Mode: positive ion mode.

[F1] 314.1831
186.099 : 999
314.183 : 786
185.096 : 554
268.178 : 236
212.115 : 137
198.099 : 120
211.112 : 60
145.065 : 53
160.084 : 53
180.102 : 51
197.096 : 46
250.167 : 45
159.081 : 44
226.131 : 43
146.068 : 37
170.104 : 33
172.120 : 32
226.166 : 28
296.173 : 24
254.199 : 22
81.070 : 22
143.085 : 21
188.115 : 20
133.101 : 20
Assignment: Tentative composition C20H25O3+. The selected precursor is its M+1 isotope peak. RT = 5.9 min

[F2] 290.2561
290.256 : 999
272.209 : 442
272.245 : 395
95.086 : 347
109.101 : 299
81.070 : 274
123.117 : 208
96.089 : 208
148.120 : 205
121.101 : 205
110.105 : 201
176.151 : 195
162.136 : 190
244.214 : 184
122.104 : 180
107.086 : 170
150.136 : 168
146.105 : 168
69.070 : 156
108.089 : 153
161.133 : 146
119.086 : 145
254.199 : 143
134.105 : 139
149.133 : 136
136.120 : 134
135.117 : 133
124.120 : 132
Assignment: The ion is C20H33O+. The selected precursor is its M+1 isotope peak. RT = 5.8 min

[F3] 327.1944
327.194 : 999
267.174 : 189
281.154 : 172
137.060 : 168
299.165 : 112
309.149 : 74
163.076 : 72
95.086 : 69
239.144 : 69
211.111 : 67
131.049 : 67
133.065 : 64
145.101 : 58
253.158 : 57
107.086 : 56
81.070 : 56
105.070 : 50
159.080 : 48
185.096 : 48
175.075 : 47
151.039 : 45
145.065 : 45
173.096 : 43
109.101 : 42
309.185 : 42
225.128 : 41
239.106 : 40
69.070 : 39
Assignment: Mass differences fit C2H4O2 to 267.174. Small ions: 137.060 C8H9O2+, 109.101 C8H13+, 107.086 C8H11+, 105.070 C8H9+, 95.086 C7H11+, 81.070 C6H9+, 69.070 C5H9+. Formula: undetermined. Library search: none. RT = 4.9 min

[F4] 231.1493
144.081 : 999 C10H10N+ loss of C4H9NO
171.117 : 75
185.132 : 72
214.123 : 66 C14H16NO+ loss of NH3
157.101 : 53
213.127 : 47
173.132 : 46
143.085 : 42 C11H11+ loss of C3H8N2O
145.101 : 41
161.107 : 38
107.049 : 35
203.143 : 32
213.163 : 30
189.127 : 28
95.086 : 28
173.096 : 27
175.076 : 26
135.117 : 26
105.070 : 26
131.086 : 25
159.117 : 23
119.085 : 22
147.081 : 22
133.101 : 21
203.106 : 20
81.070 : 20
Assignment: [M+H]+ of C14H18N2O; a weak lead is tryptamine-C4:0, CCCC(=O)NCCc1c[nH]c2ccccc12 or something close to it. Class: Indoles and derivatives. RT = 4.2 min.
Structure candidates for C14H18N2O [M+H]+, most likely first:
  0.32 tryptamine-C4:0, CCCC(=O)NCCc1c[nH]c2ccccc12
  0.16 N-[2-(1H-indol-3-yl)ethyl]-2-methylpropanamide, CC(C)C(=O)NCCc1c[nH]c2ccccc12
  0.52 other

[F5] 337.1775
337.178 : 999 C20H26NaO3+ (precursor)
95.086 : 436 C7H11+
109.101 : 338 C8H13+
319.228 : 330
319.194 : 327
81.070 : 324 C6H9+
121.101 : 311
107.086 : 309 C8H11+
273.184 : 286 C18H25O2+ loss of C2HNaO
301.179 : 285
145.101 : 282
133.102 : 276
93.070 : 275 C7H9+
105.070 : 264 C8H9+
119.086 : 247 C9H11+
301.216 : 243
149.096 : 225 C10H13O+ loss of C10H13NaO2
159.117 : 213
147.117 : 202
135.117 : 200
125.096 : 194 C8H13O+
171.117 : 189
123.117 : 186 C9H15+
123.081 : 184 C8H11O+
173.133 : 175
255.174 : 168 C18H23O+ loss of C2H3NaO2
175.111 : 167 C12H15O+ loss of C8H11NaO2
109.065 : 164 C7H9O+
Assignment: Tentative composition C20H26NaO3+. RT = 4.6 min.
Structure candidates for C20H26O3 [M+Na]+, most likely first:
  0.26 4-Oxoretinoic acid, CC(C=CC1=C(C)C(=O)CCC1(C)C)=CC=CC(C)=CC(=O)O
  0.74 other

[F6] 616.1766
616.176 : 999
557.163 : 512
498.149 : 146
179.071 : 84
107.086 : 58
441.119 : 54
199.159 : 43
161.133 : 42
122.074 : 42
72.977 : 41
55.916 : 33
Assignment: Small ions: 161.133 C12H17+, 107.086 C8H11+. Ranked ion formulas (unconfirmed): C24H36NNaO14P+ (79% of fragment height). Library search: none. RT = 5.5 min

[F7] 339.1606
339.160 : 999 C22H19N4+ (precursor)
222.103 : 747 C14H12N3+ loss of C8H7N
195.092 : 108 C13H11N2+ loss of C9H8N2
137.060 : 55
307.096 : 49
95.086 : 24
81.070 : 23
215.071 : 23
107.086 : 21
168.081 : 20
121.101 : 20
293.247 : 19
207.079 : 18
109.101 : 18
93.070 : 17
Assignment: [M+H]+ of C22H18N4; a weak lead is 2,5-bis(3-indolylmethyl)pyrazine, c1ccc2c(Cc3cnc(Cc4c[nH]c5ccccc45)cn3)c[nH]c2c1 or something close to it. Class: Indoles and derivatives. RT = 5.4 min.
Structure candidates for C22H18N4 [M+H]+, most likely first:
  0.45 2,5-bis(3-indolylmethyl)pyrazine, c1ccc2c(Cc3cnc(Cc4c[nH]c5ccccc45)cn3)c[nH]c2c1
  0.55 other

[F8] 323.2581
291.101 : 999
95.086 : 977 C7H11+
109.101 : 967 C8H13+
323.254 : 746 C20H35O3+ (precursor)
107.086 : 633 C8H11+
81.070 : 620 C6H9+
135.117 : 609
121.101 : 583
147.117 : 459
161.132 : 438 C12H17+ loss of C8H18O3
149.133 : 437 C11H17+ loss of C9H18O3
263.106 : 420
93.070 : 412 C7H9+
105.070 : 393 C8H9+
119.085 : 393 C9H11+
305.246 : 393
123.117 : 392 C9H15+
133.101 : 373
287.237 : 346 C20H31O+ loss of 2 H2O
173.133 : 343
159.117 : 328
145.101 : 313
137.060 : 311 C8H9O2+ loss of C12H26O
175.148 : 310 C13H19+ loss of C7H16O3
305.174 : 308
217.195 : 295 C16H25+ loss of C4H10O3
259.169 : 294
275.238 : 292 C19H31O+ loss of CH4O2
Assignment: Ion C20H35O3+, likely [M+H]+ of C20H34O3; structure open. RT = 4.1 min.
Structure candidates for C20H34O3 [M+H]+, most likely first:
  0.09 CC1(O)CC23CCC4C(CO)(CO)CCCC4(C)C2CCC1C3
  0.04 CC1(CO)C(O)CCC2(C)C3CCC4CC3(CCC12)CC4CO
  0.87 other

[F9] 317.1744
317.173 : 999 C17H26NaO4+ (precursor)
271.205 : 485
299.200 : 332
299.164 : 286
149.096 : 230 C10H13O+ loss of C7H13NaO3
253.195 : 226
95.086 : 220 C7H11+
271.169 : 211
215.143 : 188 C15H19O+ loss of C2H7NaO3
211.148 : 171 C16H19+ loss of CH7NaO4
145.101 : 170
81.070 : 163 C6H9+
107.086 : 158 C8H11+
109.101 : 158 C8H13+
133.101 : 153
159.117 : 153
197.133 : 149 C15H17+ loss of C2H9NaO4
147.117 : 148
93.070 : 140 C7H9+
131.086 : 138
121.101 : 136
163.112 : 134 C11H15O+ loss of C6H11NaO3
119.086 : 131 C9H11+ loss of C8H15NaO4
157.101 : 127
253.159 : 120
173.132 : 118
161.096 : 113 C11H13O+ loss of C6H13NaO3
105.070 : 112 C8H9+
Assignment: Tentative composition C17H26NaO4+. RT = 4.3 min

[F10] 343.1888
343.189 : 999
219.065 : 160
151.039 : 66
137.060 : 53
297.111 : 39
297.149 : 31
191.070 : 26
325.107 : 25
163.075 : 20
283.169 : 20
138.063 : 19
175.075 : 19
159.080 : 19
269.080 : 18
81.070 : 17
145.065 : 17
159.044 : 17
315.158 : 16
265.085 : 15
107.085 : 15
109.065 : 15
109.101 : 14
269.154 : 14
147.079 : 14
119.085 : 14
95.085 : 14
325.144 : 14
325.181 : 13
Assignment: Tentative composition C19H28NaO4+. Another ion of the same compound would help confirm this. RT = 4.0 min

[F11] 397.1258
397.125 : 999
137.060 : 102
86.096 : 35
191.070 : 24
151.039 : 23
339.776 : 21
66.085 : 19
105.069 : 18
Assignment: Small ions: 151.039 C8H7O3+, 137.060 C8H9O2+, 105.069 C8H9+, 86.096 C5H12N+. Commonly read as 86.096 (leucine or isoleucine immonium), though other structures fit. Formula: undetermined. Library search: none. RT = 3.7 min

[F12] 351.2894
287.200 : 999
81.070 : 937 C6H9+
333.206 : 908
107.086 : 831 C8H11+
121.101 : 759
95.086 : 730 C7H11+
167.107 : 635 C10H15O2+ loss of C12H24O
135.117 : 575
109.101 : 508 C8H13+
57.070 : 502 C4H9+
93.070 : 479 C7H9+
333.277 : 455
67.055 : 443 C5H7+
133.101 : 439
159.117 : 412
147.117 : 385
69.070 : 360 C5H9+
149.096 : 356 C10H13O+
145.101 : 355
161.133 : 354 C12H17+ loss of C10H22O3
119.086 : 352 C9H11+
269.192 : 348
173.133 : 327
139.112 : 293 C9H15O+
171.117 : 287
305.210 : 278
105.070 : 267 C8H9+
123.117 : 264 C9H15+
Assignment: The ion is C22H39O3+. RT = 5.0 min

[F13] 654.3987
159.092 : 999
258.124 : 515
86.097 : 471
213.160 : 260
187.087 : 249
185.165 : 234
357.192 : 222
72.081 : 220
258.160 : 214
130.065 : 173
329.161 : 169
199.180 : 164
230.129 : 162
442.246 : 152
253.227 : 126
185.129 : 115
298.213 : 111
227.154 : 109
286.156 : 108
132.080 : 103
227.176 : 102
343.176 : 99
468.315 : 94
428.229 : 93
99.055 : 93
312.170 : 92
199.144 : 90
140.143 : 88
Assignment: Small ions: 159.092 C10H11N2+, 140.143 C9H18N+, 132.080 C9H10N+, 130.065 C9H8N+, 99.055 C4H7N2O+, 86.097 C5H12N+, 72.081 C4H10N+. Commonly read as 159.092 (tryptophan immonium), 130.065 (indole methylene), 86.097 (leucine or isoleucine immonium), though other structures fit. Formula: undetermined. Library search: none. RT = 5.2 min

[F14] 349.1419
349.142 : 999 C20H22NaO4+ (precursor)
285.185 : 551
331.190 : 475
303.195 : 397
107.086 : 236 C8H11+
257.190 : 214
187.148 : 211 C14H19+ loss of C6H3NaO4
313.180 : 207
267.174 : 177
289.180 : 175
145.102 : 175
121.101 : 170
321.147 : 165 C19H22NaO3+ loss of CO
215.143 : 161 C15H19O+ loss of C5H3NaO3
95.086 : 160 C7H11+
109.101 : 159 C8H13+
275.201 : 157
81.070 : 156 C6H9+
133.101 : 153
149.096 : 147 C10H13O+
225.163 : 144 C17H21+ loss of C3HNaO4
147.117 : 142
239.180 : 141
119.086 : 140 C9H11+
262.153 : 133
243.175 : 130
159.117 : 129
93.070 : 125 C7H9+
Assignment: Tentative composition C20H22NaO4+. Another ion of the same compound would help confirm this. RT = 4.8 min

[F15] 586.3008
107.049 : 999 C7H7O+
217.122 : 770 C14H17O2+
199.112 : 640 C14H15O+
173.096 : 603 C12H13O+
79.054 : 521 C6H7+
157.065 : 454 C11H9O+
131.049 : 445 C9H7O+
145.065 : 357 C10H9O+
171.080 : 349 C12H11O+
131.086 : 333
145.101 : 302
91.054 : 211 C7H7+
105.070 : 204 C8H9+
378.191 : 200 C20H28NO6+
117.070 : 191 C9H9+
133.101 : 184
129.070 : 155 C10H9+
184.060 : 134 C8H10NO4+
159.080 : 101 C11H11O+
360.180 : 98 C20H26NO5+
96.044 : 97 C5H6NO+
171.117 : 97
67.055 : 93 C5H7+
143.085 : 88 C11H11+
157.101 : 86
158.073 : 85
121.065 : 85 C8H9O+
119.049 : 84 C8H7O+
Assignment: Tentative composition C32H44NO9+. RT = 4.4 min

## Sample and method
Source given for the study: environmental samples
Acquired on: Q Exactive
Method: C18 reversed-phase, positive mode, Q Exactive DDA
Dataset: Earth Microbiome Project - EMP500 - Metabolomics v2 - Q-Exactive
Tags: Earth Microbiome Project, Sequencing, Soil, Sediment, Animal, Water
